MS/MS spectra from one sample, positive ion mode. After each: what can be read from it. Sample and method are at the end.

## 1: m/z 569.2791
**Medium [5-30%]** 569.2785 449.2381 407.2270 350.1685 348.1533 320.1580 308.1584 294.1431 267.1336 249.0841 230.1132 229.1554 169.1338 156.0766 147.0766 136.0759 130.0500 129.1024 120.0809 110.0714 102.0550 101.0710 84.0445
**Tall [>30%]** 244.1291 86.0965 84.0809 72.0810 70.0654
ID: Low-mass fragments fit 169.1338 C9H17N2O+, 156.0766 C6H10N3O2+, 147.0766 C5H11N2O3+, 136.0759 C8H10NO+, 130.0500 C5H8NO3+, 129.1024 C6H13N2O+, 120.0809 C8H10N+, 110.0714 C5H8N3+, 102.0550 C4H8NO2+, 101.0710 C4H9N2O+, 86.0965 C5H12N+, 84.0809 C5H10N+, 84.0445 C4H6NO+, 72.0810 C4H10N+, 70.0654 C4H8N+. Commonly read as 110.0714 (histidine immonium), 86.0965 (leucine or isoleucine immonium), 84.0809 (lysine or pipecolate immonium), though other structures fit. Ranked ion formulas (unconfirmed): C24H42N4NaO10+ (score 0.23, explains 100%). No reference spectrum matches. RT = 143 s

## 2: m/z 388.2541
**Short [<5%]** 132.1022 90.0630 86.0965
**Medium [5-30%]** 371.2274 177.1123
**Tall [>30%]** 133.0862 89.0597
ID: [M+NH4]+ of C16H34O9, probably Octaethylene glycol, OCCOCCOCCOCCOCCOCCOCCOCCO. Likely class: Organooxygen compounds. Estimated probability 0.89. RT = 143 s.
Chance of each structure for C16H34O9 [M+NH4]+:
  Octaethylene glycol, OCCOCCOCCOCCOCCOCCOCCOCCO, p=0.89
  other, p=0.11
Peak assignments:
  m/z 371.2274 C16H35O9+ (NH3 lost)
  m/z 177.1123 C8H17O4+ (*CCOCCOCCOCCO)
  m/z 133.0862 C6H13O3+ (*CCOCCOCCO)
  m/z 89.0597 C4H9O2+ (*CCOCCO)

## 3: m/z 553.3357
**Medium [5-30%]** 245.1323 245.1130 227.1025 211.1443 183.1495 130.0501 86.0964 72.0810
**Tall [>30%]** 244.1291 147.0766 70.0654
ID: [M+H]+ of C26H44N6O7; a weak lead is CC(C)CC(N)C(=O)N1CCCC1C(=O)NC(C(=O)N1CCCC1C(=O)NC(CCC(N)=O)C(=O)O)C(C)C or something close to it. Estimated probability 0.54. RT = 143 s.
Chance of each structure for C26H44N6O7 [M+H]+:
  CC(C)CC(N)C(=O)N1CCCC1C(=O)NC(C(=O)N1CCCC1C(=O)NC(CCC(N)=O)C(=O)O)C(C)C, p=0.54
  other, p=0.46
Peak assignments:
  m/z 245.1130 C10H17N2O5+
  m/z 244.1291 C10H18N3O4+
  m/z 227.1025 C10H15N2O4+
  m/z 211.1443 C11H19N2O2+
  m/z 183.1495 C10H19N2O+
  m/z 147.0766 C5H11N2O3+
  m/z 130.0501 C5H8NO3+
  m/z 86.0964 C5H12N+
  m/z 72.0810 C4H10N+
  m/z 70.0654 C4H8N+

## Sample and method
Sample origin: Lactobacillus acidophilus
MS platform: Q Exactive
Preparation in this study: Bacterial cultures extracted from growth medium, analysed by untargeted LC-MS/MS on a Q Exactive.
This injection: treatment: bile acids added; material: bacterial culture; time: 72 h; strain: G000011985 | Lactobacillus acidophilus ATCC 832
Study: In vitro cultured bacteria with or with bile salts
Tags: Bile acids, Mono-culture
